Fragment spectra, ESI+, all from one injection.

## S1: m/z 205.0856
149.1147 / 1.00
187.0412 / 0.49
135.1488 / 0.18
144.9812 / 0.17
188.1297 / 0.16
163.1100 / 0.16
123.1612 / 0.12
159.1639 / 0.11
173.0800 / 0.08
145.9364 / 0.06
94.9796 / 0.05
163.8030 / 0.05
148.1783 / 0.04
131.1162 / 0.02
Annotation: Tentative composition C12H13O3+. A better scan would help confirm this. Much of the strong signal is not assigned to this ion. tR 74.4 min.

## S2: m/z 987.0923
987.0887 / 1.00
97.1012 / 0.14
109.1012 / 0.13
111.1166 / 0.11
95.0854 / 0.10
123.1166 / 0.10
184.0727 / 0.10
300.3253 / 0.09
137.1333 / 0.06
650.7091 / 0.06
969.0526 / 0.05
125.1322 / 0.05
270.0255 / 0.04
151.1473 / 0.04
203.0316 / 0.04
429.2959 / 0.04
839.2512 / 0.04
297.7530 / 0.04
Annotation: Small ions: 137.1333 C10H17+, 125.1322 C9H17+, 123.1166 C9H15+, 111.1166 C8H15+, 109.1012 C8H13+, 97.1012 C7H13+, 95.0854 C7H11+. No formula scored well. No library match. tR 75.3 min.

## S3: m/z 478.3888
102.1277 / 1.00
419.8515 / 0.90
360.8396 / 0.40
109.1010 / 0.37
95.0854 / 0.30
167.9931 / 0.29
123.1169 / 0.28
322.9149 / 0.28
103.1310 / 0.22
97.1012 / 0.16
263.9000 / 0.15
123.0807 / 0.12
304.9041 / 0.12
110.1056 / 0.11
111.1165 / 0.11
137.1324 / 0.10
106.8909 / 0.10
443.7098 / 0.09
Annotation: Tentative composition C29H52NO4+. A better scan would help confirm this. tR 75.4 min.

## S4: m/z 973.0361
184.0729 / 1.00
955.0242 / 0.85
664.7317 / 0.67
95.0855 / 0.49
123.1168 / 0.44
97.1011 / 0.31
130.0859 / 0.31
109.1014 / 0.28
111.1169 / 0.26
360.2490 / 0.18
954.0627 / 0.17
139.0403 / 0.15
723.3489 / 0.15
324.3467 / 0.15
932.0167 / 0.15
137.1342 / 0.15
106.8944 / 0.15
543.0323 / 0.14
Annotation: Neutral losses: H2O to 955.0242. Small ions: 123.1168 C9H15+, 111.1169 C8H15+, 109.1014 C8H13+, 97.1011 C7H13+, 95.0855 C7H11+. No formula scored well. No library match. tR 73.9 min.

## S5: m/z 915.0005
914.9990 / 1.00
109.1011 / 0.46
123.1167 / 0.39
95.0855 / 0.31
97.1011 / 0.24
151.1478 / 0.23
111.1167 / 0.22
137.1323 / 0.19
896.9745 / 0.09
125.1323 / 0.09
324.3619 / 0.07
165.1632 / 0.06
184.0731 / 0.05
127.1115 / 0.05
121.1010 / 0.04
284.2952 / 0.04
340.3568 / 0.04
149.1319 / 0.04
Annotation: Small ions: 165.1632 C12H21+, 151.1478 C11H19+, 149.1319 C11H17+, 137.1323 C10H17+, 125.1323 C9H17+, 123.1167 C9H15+, 121.1010 C9H13+, 111.1167 C8H15+, 109.1011 C8H13+, 97.1011 C7H13+, 95.0855 C7H11+. No formula scored well. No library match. tR 74.3 min.

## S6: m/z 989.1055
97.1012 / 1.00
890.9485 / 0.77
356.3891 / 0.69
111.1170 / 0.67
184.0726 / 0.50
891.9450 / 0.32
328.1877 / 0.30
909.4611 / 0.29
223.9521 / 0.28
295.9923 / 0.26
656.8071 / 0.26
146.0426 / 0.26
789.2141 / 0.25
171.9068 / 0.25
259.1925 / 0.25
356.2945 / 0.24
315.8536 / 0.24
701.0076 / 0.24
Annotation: Small ions: 111.1170 C8H15+, 97.1012 C7H13+. No formula scored well. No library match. tR 75.6 min.

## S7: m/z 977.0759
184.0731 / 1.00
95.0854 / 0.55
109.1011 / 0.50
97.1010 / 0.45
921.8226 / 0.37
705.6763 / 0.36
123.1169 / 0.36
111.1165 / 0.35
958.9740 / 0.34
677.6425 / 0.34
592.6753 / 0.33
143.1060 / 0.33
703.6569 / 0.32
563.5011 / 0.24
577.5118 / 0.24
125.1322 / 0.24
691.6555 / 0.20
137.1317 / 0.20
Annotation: Small ions: 125.1322 C9H17+, 123.1169 C9H15+, 111.1165 C8H15+, 109.1011 C8H13+, 97.1010 C7H13+, 95.0854 C7H11+. No formula scored well. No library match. tR 73.9 min.

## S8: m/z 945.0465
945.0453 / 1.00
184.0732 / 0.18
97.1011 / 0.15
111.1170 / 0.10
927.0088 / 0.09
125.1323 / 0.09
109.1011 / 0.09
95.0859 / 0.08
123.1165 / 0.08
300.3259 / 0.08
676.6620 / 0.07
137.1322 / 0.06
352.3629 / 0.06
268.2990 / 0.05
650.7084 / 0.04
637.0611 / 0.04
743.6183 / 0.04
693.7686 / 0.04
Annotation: Small ions: 137.1322 C10H17+, 125.1323 C9H17+, 123.1165 C9H15+, 111.1170 C8H15+, 109.1011 C8H13+, 97.1011 C7H13+, 95.0859 C7H11+. No formula scored well. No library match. tR 74.8 min.

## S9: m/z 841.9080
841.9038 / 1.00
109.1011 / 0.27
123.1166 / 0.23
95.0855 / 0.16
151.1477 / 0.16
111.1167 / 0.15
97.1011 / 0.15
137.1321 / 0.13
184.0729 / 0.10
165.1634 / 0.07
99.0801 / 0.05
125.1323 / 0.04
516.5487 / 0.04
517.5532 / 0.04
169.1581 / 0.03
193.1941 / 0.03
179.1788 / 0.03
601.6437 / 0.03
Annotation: Small ions: 165.1634 C12H21+, 151.1477 C11H19+, 137.1321 C10H17+, 125.1323 C9H17+, 123.1166 C9H15+, 111.1167 C8H15+, 109.1011 C8H13+, 97.1011 C7H13+, 95.0855 C7H11+. No formula scored well. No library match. tR 74.0 min.

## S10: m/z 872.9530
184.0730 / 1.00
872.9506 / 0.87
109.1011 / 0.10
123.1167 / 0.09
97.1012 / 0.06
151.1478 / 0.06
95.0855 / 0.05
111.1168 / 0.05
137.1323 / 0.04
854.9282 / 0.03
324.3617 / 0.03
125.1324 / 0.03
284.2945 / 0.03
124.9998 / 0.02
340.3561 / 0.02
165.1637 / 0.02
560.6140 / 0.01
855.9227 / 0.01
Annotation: Small ions: 151.1478 C11H19+, 123.1167 C9H15+, 111.1168 C8H15+, 109.1011 C8H13+, 97.1012 C7H13+, 95.0855 C7H11+. No formula scored well. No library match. tR 73.9 min.

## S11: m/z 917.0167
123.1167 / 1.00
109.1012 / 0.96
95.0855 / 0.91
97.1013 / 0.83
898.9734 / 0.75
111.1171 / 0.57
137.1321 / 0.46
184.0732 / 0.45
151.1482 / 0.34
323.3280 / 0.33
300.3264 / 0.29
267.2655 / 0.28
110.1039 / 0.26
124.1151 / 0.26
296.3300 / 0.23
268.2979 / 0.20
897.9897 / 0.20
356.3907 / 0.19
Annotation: Small ions: 151.1482 C11H19+, 137.1321 C10H17+, 123.1167 C9H15+, 111.1171 C8H15+, 109.1012 C8H13+, 97.1013 C7H13+, 95.0855 C7H11+. No formula scored well. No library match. tR 74.4 min.

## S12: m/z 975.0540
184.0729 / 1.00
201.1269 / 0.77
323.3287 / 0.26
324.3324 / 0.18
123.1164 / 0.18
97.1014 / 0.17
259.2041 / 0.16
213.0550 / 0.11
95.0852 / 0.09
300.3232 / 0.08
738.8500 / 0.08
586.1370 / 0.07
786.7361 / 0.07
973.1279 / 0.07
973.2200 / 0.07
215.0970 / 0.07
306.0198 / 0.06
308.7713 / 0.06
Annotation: Small ions: 123.1164 C9H15+, 97.1014 C7H13+, 95.0852 C7H11+. No formula scored well. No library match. tR 74.8 min.

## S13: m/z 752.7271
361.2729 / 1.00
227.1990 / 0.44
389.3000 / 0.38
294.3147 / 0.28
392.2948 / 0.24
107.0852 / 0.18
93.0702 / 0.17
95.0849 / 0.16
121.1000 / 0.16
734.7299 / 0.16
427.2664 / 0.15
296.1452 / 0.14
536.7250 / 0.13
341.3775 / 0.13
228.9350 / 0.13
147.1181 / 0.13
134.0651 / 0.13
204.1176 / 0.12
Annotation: Tentative composition C51H94NO2+. tR 75.2 min.

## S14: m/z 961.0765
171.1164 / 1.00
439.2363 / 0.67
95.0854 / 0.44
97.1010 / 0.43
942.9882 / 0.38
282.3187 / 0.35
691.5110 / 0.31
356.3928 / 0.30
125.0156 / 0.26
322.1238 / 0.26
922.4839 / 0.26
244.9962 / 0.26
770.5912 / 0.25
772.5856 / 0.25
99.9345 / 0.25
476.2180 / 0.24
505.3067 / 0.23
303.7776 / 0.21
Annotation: Small ions: 171.1164 C13H15+, 97.1010 C7H13+, 95.0854 C7H11+. No formula scored well. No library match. tR 75.1 min.

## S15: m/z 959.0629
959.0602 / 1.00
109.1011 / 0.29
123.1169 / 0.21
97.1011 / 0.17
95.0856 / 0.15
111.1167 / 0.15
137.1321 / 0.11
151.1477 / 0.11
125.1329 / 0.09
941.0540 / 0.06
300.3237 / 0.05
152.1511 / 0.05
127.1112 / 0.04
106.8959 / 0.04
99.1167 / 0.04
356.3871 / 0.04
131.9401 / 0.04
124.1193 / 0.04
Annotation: Neutral losses: H2O to 941.0540. Small ions: 151.1477 C11H19+, 137.1321 C10H17+, 125.1329 C9H17+, 123.1169 C9H15+, 111.1167 C8H15+, 109.1011 C8H13+, 99.1167 C7H15+, 97.1011 C7H13+, 95.0856 C7H11+. No formula scored well. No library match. tR 75.1 min.

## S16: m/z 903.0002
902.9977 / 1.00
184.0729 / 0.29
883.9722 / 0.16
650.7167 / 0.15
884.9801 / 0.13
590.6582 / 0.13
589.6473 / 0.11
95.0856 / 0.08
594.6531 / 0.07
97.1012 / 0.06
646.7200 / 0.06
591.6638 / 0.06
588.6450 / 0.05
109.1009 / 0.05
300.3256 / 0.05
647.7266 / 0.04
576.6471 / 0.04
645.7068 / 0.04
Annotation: Small ions: 109.1009 C8H13+, 97.1012 C7H13+, 95.0856 C7H11+. No formula scored well. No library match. tR 74.2 min.

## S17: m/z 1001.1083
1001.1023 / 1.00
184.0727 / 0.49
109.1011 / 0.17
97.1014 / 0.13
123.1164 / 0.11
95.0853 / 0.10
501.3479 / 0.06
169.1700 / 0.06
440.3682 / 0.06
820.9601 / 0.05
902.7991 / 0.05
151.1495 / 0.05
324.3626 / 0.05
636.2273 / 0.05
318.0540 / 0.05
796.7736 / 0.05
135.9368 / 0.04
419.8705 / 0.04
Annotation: Small ions: 169.1700 C10H21N2+, 123.1164 C9H15+, 109.1011 C8H13+, 97.1014 C7H13+, 95.0853 C7H11+. No formula scored well. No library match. tR 75.6 min.

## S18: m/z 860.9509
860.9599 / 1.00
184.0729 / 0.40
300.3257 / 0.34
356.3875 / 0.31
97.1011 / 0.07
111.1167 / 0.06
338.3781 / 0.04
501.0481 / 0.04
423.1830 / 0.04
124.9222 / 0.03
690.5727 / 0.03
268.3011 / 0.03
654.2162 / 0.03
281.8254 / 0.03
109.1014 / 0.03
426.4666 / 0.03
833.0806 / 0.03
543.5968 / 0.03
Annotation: Small ions: 111.1167 C8H15+, 109.1014 C8H13+, 97.1011 C7H13+. No formula scored well. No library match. tR 74.7 min.

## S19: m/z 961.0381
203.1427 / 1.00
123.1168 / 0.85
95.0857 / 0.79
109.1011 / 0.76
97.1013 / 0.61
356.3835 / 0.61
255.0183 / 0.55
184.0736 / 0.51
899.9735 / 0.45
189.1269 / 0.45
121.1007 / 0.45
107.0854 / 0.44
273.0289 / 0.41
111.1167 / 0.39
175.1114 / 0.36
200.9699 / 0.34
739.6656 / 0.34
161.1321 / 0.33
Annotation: Small ions: 161.1321 C12H17+, 123.1168 C9H15+, 121.1007 C9H13+, 111.1167 C8H15+, 109.1011 C8H13+, 107.0854 C8H11+, 97.1013 C7H13+, 95.0857 C7H11+. No formula scored well. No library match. tR 74.1 min.

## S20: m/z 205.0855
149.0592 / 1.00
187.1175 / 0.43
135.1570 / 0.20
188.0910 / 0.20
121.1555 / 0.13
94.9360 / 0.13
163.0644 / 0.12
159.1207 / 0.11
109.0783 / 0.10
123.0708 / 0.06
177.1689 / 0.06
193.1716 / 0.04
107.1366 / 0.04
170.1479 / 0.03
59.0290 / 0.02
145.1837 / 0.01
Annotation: Tentative composition C12H13O3+. Much of the strong signal is not assigned to this ion. tR 75.5 min.

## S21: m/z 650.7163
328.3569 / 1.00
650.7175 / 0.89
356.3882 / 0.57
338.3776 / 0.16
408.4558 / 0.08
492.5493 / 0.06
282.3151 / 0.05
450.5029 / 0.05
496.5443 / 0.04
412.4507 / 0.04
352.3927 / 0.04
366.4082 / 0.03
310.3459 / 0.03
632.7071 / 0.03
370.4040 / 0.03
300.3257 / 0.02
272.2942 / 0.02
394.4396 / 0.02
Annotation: Tentative composition C44H92NO+. Confidence 0.68. tR 74.4 min.
Peak assignments: 282.3151: C19H40N+ | 328.3569: C21H46NO+ | 338.3776: C23H48N+ | 356.3882: C23H50NO+ | 408.4558: C28H58N+ | 450.5029: C31H64N+ | 492.5493: C34H70N+ | 496.5443: C33H70NO+ | 650.7175: C44H92NO+ precursor

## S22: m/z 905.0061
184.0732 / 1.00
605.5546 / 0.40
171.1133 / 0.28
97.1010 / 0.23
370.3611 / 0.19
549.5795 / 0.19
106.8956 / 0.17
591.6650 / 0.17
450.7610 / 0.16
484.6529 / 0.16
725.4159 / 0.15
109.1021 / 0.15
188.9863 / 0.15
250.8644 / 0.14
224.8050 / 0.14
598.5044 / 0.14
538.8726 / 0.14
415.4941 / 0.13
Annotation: Small ions: 109.1021 C8H13+, 97.1010 C7H13+. No formula scored well. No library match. tR 74.4 min.

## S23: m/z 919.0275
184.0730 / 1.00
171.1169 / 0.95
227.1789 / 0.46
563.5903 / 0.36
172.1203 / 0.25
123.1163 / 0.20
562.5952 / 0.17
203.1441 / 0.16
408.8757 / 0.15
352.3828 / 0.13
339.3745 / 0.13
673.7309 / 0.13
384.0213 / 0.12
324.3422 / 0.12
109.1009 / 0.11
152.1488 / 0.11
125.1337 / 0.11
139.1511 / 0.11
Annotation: Small ions: 171.1169 C13H15+, 123.1163 C9H15+, 109.1009 C8H13+. No formula scored well. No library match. tR 74.6 min.

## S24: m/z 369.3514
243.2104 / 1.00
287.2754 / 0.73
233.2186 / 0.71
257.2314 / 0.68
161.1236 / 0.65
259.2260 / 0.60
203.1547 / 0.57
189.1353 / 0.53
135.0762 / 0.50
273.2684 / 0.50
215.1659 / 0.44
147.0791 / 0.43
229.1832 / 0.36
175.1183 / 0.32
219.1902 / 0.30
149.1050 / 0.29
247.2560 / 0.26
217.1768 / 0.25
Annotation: Tentative composition C27H45+. Much of the strong signal is not assigned to this ion. tR 74.1 min.

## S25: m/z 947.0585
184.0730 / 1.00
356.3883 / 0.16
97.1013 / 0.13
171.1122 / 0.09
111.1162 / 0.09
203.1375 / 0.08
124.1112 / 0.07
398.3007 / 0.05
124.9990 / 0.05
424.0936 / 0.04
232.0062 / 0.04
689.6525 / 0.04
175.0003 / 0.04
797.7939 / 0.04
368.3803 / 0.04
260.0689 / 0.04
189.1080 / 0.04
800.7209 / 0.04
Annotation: Small ions: 111.1162 C8H15+, 97.1013 C7H13+. No formula scored well. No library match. tR 74.9 min.

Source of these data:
Organism or sample type: Homo sapiens
Instrument: LTQ Orbitrap Velos
Preparation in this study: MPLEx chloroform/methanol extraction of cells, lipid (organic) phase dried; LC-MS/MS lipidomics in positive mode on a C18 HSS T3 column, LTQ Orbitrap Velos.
Time: 36 h
Method: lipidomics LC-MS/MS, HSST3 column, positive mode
Material: primary lung fibroblasts
Treatment: mock infection (control)
Project: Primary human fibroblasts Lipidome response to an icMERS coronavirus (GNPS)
